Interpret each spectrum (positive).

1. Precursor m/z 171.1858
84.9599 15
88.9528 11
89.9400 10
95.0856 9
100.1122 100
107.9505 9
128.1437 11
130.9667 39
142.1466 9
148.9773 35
C10H23N2+; most likely C10H22N2 as [M+H]+. No structure assigned. Confidence 0.84. Eluted at 4 s.
Assigned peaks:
128.1437 C8H18N+ (loss of C2H5N)
100.1122 C6H14N+ (loss of C4H9N)

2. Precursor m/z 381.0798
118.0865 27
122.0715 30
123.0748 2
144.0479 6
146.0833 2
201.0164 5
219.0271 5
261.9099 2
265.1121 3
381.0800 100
Tentative composition C12H22KO11+. This ion alone may not settle the call. Eluted at 16 s.

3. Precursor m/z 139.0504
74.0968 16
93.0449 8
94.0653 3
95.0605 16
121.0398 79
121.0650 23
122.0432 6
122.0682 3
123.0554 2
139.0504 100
Likely Urocanic acid, O=C(O)C=Cc1cnc[nH]1 (C6H6N2O2, [M+H]+). Confidence 0.76. Eluted at 17 s.
Assigned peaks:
139.0504 precursor
121.0398 C6H5N2O+ (loss of H2O)
95.0605 C5H7N2+ (loss of CO2)
93.0449 C5H5N2+ (loss of CH2O2)
Chance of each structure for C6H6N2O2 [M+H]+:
76% Urocanic acid, O=C(O)C=Cc1cnc[nH]1
5% 2-(1H-pyrimidin-6-ylidene)acetic acid, O=C(O)C=C1C=CN=CN1
19% something else

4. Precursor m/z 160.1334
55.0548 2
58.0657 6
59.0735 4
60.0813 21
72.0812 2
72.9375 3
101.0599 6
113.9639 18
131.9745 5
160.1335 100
Composition C8H18NO2+; not identified further. This scan alone may not settle the call. Confidence 0.91. Eluted at 17 s.
Assigned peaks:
160.1335 precursor
101.0599 C5H9O2+ (loss of C3H9N)
72.0812 C4H10N+ (loss of C4H8O2)
60.0813 C3H10N+ (loss of C5H8O2)
58.0657 C3H8N+ (loss of C5H10O2)
55.0548 C4H7+ (loss of C4H11NO2)

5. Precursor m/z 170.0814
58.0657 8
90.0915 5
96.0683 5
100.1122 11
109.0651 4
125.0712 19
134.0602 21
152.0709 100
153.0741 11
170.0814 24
[M+H]+ of C8H11NO3; best candidate, uncertain: pyridoxine, Cc1ncc(CO)c(CO)c1O. Confidence 0.67. Eluted at 18 s.
Assigned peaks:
170.0814 precursor
152.0709 C8H10NO2+ (loss of H2O)
134.0602 C8H8NO+ (loss of 2 H2O)
58.0657 C3H8N+ (loss of C5H4O3)
Chance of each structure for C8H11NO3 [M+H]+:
67% pyridoxine, Cc1ncc(CO)c(CO)c1O
33% something else

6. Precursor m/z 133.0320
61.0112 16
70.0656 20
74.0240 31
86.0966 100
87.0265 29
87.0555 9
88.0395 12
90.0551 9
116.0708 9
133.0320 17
Precursor loses CH2O2 to 87.0265. By mass alone: 87.0555 C3H7N2O+. No confident formula. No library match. Eluted at 19 s.

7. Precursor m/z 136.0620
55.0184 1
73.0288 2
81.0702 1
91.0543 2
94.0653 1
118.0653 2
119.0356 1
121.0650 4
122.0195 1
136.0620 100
Composition C5H6N5+; not identified further. Eluted at 19 s.

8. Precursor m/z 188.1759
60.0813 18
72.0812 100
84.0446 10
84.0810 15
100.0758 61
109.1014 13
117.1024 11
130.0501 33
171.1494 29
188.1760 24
[M+H]+ of C9H21N3O; best candidate, uncertain: N1-Acetylspermidine, CC(=O)NCCCNCCCCN. Class: Carboximidic acids and derivatives. Confidence 0.52. Eluted at 19 s.
Assigned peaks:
188.1760 precursor
171.1494 C9H19N2O+ (loss of NH3)
117.1024 C5H13N2O+ (loss of C4H9N)
109.1014 C8H13+ (loss of CH9N3O)
100.0758 C5H10NO+ (loss of C4H12N2)
84.0810 C5H10N+ (loss of C4H12N2O)
84.0446 C4H6NO+ (loss of C5H16N2)
72.0812 C4H10N+ (loss of C5H12N2O)
60.0813 C3H10N+ (loss of C6H12N2O)
Chance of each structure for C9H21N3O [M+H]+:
52% N1-Acetylspermidine, CC(=O)NCCCNCCCCN
48% something else

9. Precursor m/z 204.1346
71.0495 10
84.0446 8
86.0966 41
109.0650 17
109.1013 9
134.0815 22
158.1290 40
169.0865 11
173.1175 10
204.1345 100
C8H18N3O3+; most likely C8H17N3O3 as [M+H]+. No structure assigned. Class: Carboxylic acids and derivatives. Confidence 0.75. Eluted at 22 s.
Assigned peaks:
204.1345 precursor
158.1290 C7H16N3O+ (loss of CH2O2)
134.0815 C5H12NO3+ (loss of C3H6N2)
109.0650 C7H9O+ (loss of CH9N3O2)
86.0966 C5H12N+ (loss of C3H6N2O3)
84.0446 C4H6NO+ (loss of C4H12N2O2)
71.0495 C4H7O+ (loss of C4H11N3O2)

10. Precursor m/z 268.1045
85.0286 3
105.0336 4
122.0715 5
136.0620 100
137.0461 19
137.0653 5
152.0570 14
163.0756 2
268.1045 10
[M+H]+ of C10H13N5O4; best candidate, uncertain: Adenosine, Nc1ncnc2c1ncn2C1OC(CO)C(O)C1O. Class: Purine nucleosides. Confidence 0.66. Eluted at 22 s.
Assigned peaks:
268.1045 precursor
152.0570 C5H6N5O+ (loss of C5H8O3)
137.0461 C5H5N4O+ (loss of C5H9NO3)
136.0620 C5H6N5+ (loss of C5H8O4)
122.0715 C6H8N3+ (loss of C4H6N2O4)
105.0336 C7H5O+ (loss of C3H9N5O3)
Chance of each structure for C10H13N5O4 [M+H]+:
66% Adenosine, Nc1ncnc2c1ncn2C1OC(CO)C(O)C1O
34% something else

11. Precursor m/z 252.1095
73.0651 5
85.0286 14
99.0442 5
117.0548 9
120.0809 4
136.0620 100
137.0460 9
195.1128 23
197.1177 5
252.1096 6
Tentatively Deoxyadenosine, Nc1ncnc2c1ncn2C1CC(O)C(CO)O1 or a related isomer (C10H13N5O3, [M+H]+). Confidence 0.63. Eluted at 23 s.
Assigned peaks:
252.1096 precursor
137.0460 C5H5N4O+ (loss of C5H9NO2)
136.0620 C5H6N5+ (loss of C5H8O3)
120.0809 C8H10N+ (loss of C2H4N4O3)
117.0548 C5H9O3+ (loss of C5H5N5)
99.0442 C5H7O2+ (loss of C5H7N5O)
85.0286 C4H5O2+ (loss of C6H9N5O)
73.0651 C4H9O+ (loss of C6H5N5O2)
Chance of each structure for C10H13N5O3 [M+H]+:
39% Deoxyadenosine, Nc1ncnc2c1ncn2C1CC(O)C(CO)O1
6% 5'-deoxyadenosine, CC1OC(n2cnc3c(N)ncnc32)C(O)C1O
5% cordycepin, Nc1ncnc2c1ncn2C1OC(CO)CC1O
50% something else

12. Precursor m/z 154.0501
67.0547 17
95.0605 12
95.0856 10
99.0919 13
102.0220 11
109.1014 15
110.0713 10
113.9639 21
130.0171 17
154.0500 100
Tentative composition C7H8NO3+. This scan alone may not settle the call. Eluted at 27 s.

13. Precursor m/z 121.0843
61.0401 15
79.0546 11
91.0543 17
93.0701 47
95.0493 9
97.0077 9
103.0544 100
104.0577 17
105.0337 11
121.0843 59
Composition C8H10N+; not identified further. What was isolated is the M+1 isotope of that ion. Confidence 0.98. Eluted at 28 s.

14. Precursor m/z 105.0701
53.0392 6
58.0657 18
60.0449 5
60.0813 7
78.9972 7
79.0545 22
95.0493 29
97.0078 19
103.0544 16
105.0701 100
Tentative composition C8H9+. Eluted at 35 s.

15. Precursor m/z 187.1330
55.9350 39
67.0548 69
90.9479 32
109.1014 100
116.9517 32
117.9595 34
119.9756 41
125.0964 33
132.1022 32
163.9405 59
By mass alone: 132.1022 C6H14NO2+, 125.0964 C8H13O+, 109.1014 C8H13+, 67.0548 C5H7+. No confident formula. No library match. Eluted at 39 s.

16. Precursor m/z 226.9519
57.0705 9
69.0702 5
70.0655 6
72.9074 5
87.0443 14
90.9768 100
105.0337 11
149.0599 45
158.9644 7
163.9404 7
Reads as salt cluster ion (C3HO4F3Na3+). Confidence 0.97. Eluted at 48 s.

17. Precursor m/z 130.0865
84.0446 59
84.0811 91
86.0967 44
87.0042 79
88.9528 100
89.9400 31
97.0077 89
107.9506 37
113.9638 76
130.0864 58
Composition C6H12NO2+; not identified further. Much of the strong signal is not assigned to this ion. Eluted at 50 s.

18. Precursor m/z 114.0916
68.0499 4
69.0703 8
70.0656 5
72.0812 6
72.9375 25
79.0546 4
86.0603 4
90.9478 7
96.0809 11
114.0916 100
C6H12NO+; most likely C6H11NO as [M+H]+. No structure assigned. Confidence 0.78. Eluted at 58 s.
Assigned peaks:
114.0916 precursor
96.0809 C6H10N+ (loss of H2O)
86.0603 C4H8NO+ (loss of C2H4)
79.0546 C6H7+ (loss of H2O + NH3)
72.0812 C4H10N+ (loss of C2H2O)
70.0656 C4H8N+ (loss of C2H4O)
69.0703 C5H9+ (loss of CH3NO)
68.0499 C4H6N+ (loss of C2H6O)
Chance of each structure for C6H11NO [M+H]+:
26% Caprolactam, OC1=NCCCCC1
5% 3-iminohexan-2-one, CCCC(=N)C(C)=O
69% something else

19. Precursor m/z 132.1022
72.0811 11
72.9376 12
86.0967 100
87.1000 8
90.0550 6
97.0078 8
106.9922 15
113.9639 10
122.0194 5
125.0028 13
C6H14NO2+; most likely C6H13NO2 as [M+H]+. No structure assigned. Class: Carboxylic acids and derivatives. Confidence 0.76. Eluted at 60 s.
Assigned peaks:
90.0550 C3H8NO2+ (loss of C3H6)
86.0967 C5H12N+ (loss of CH2O2)
72.0811 C4H10N+ (loss of C2H4O2)
Chance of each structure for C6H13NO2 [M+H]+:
7% Leucine, CC(C)CC(N)C(=O)O
4% Isoleucine, CCC(C)C(N)C(=O)O
4% Norleucine, CCCCC(N)C(=O)O
85% something else

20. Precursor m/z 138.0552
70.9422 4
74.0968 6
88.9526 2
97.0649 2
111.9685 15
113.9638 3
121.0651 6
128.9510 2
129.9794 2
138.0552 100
Composition C7H8NO2+; not identified further. Eluted at 62 s.

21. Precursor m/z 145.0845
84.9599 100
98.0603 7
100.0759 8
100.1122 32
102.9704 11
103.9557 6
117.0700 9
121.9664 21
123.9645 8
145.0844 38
By mass alone: 100.0759 C5H10NO+, 98.0603 C5H8NO+. No confident formula. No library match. Eluted at 78 s.

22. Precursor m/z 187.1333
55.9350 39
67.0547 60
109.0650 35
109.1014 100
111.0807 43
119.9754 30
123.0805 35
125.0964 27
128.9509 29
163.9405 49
C10H19O3+; most likely C10H18O3 as [M+H]+. No structure assigned. Confidence 0.89. Eluted at 80 s.
Assigned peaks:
125.0964 C8H13O+ (loss of C2H6O2)
123.0805 C8H11O+ (loss of C2H8O2)
111.0807 C7H11O+ (loss of C3H8O2)
109.1014 C8H13+ (loss of C2H6O3)
109.0650 C7H9O+ (loss of C3H10O2)
67.0547 C5H7+ (loss of C5H12O3)

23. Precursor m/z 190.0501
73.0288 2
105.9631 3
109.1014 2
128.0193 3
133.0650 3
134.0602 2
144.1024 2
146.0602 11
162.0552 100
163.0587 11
Likely Kynurenic acid, O=C(O)c1cc(=O)c2ccccc2[nH]1 (C10H7NO3, [M+H]+). Confidence 0.76. Eluted at 109 s.
Assigned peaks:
162.0552 C9H8NO2+ (loss of CO)
146.0602 C9H8NO+ (loss of CO2)
Chance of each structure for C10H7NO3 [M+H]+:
76% Kynurenic acid, O=C(O)c1cc(=O)c2ccccc2[nH]1
24% something else

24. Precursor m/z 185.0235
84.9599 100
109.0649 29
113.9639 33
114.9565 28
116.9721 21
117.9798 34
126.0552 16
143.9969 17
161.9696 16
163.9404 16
Likely inorganic or metal-containing ion. Confidence 0.80. Eluted at 115 s.

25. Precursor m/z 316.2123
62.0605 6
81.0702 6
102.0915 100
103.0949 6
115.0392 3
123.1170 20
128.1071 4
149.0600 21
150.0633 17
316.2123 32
C16H30NO5+; most likely C16H29NO5 as [M+H]+. No structure assigned. Class: Fatty Acyls. Confidence 0.89. Eluted at 118 s.
Assigned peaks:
316.2123 precursor
149.0600 C9H9O2+ (loss of C7H21NO3)
128.1071 C7H14NO+ (loss of C9H16O4)
123.1170 C9H15+ (loss of C7H15NO5)
102.0915 C5H12NO+
81.0702 C6H9+
62.0605 C2H8NO+
Chance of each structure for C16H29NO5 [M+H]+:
11% COC(=O)CCC(=O)OCCN1C(C)(C)CC(O)CC1(C)C
6% COC(=O)CCC(=O)OC1CC(C)(C)N(CCO)C(C)(C)C1 (in silico)
83% something else

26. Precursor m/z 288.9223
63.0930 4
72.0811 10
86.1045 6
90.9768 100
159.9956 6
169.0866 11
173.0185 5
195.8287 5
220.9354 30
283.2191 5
Likely inorganic or metal-containing ion. This scan alone may not settle the call. Confidence 0.78. Eluted at 124 s.

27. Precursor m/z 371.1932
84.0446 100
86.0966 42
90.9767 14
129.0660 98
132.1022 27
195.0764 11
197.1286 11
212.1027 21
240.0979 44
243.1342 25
C16H27N4O6+; most likely C16H26N4O6 as [M+H]+. No structure assigned. Confidence 0.81. Eluted at 129 s.
Assigned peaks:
243.1342 C11H19N2O4+ (loss of C5H8N2O2)
240.0979 C10H14N3O4+ (loss of C6H13NO2)
212.1027 C9H14N3O3+ (loss of C7H13NO3)
197.1286 C10H17N2O2+ (loss of C6H10N2O4)
195.0764 C9H11N2O3+ (loss of C7H16N2O3)
132.1022 C6H14NO2+
129.0660 C5H9N2O2+
86.0966 C5H12N+
84.0446 C4H6NO+
Chance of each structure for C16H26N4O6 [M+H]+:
9% CC(C)CC(NC(=O)C(CCC(N)=O)NC(=O)C1CCC(=O)N1)C(=O)O (in silico)
3% CCC(C)C(NC(=O)C(CCC(N)=O)NC(=O)C1CCC(=O)N1)C(=O)O (in silico)
88% something else

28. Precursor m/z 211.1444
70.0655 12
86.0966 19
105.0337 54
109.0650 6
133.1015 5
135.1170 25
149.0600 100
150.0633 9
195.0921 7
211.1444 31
Composition C11H19N2O2+; not identified further. Class: Carboxylic acids and derivatives. Confidence 1.00. Eluted at 146 s.
Assigned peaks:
211.1444 precursor
135.1170 C10H15+ (loss of CH4N2O2)
133.1015 C10H13+ (loss of CH6N2O2)
109.0650 C7H9O+ (loss of C4H10N2O)
105.0337 C7H5O+ (loss of C4H14N2O)
86.0966 C5H12N+ (loss of C6H7NO2)
70.0655 C4H8N+ (loss of C7H11NO2)

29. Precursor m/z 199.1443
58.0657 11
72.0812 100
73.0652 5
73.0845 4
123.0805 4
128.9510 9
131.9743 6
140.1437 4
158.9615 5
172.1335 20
Tentative composition C10H19N2O2+. Confidence 0.51. Eluted at 154 s.
Assigned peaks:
172.1335 C9H18NO2+ (loss of HCN)
73.0652 C4H9O+ (loss of C6H10N2O)
72.0812 C4H10N+ (loss of C6H9NO2)
58.0657 C3H8N+ (loss of C7H11NO2)

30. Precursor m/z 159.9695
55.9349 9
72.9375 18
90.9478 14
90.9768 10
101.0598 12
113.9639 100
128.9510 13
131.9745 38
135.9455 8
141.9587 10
Likely inorganic or metal-containing ion. Confidence 0.80. Eluted at 156 s.

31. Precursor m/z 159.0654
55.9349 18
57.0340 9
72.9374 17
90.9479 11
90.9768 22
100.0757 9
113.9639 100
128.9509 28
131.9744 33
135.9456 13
Composition C7H11O4+; not identified further. May be an in-source fragment. Much of the strong signal is not assigned to this ion. Eluted at 166 s.

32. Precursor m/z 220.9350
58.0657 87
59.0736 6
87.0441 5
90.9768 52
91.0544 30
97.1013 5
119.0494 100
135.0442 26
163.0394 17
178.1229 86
No confident formula. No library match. Eluted at 172 s.

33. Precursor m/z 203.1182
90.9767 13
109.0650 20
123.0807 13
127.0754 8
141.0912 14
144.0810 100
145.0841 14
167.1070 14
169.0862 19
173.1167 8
C12H15N2O+; most likely C12H14N2O as [M+H]+. No structure assigned. Confidence 0.79. Eluted at 179 s.
Assigned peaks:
144.0810 C10H10N+ (loss of C2H5NO)
123.0807 C8H11O+ (loss of C4H4N2)
109.0650 C7H9O+ (loss of C5H6N2)

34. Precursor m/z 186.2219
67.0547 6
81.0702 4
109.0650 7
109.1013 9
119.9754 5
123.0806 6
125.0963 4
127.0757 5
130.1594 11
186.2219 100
Composition C12H28N+; not identified further. Eluted at 181 s.

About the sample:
Species: Mus musculus
Mass spectrometer: Q Exactive
This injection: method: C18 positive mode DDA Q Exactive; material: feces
Project: Maternal Infant Mouse Antibiotics
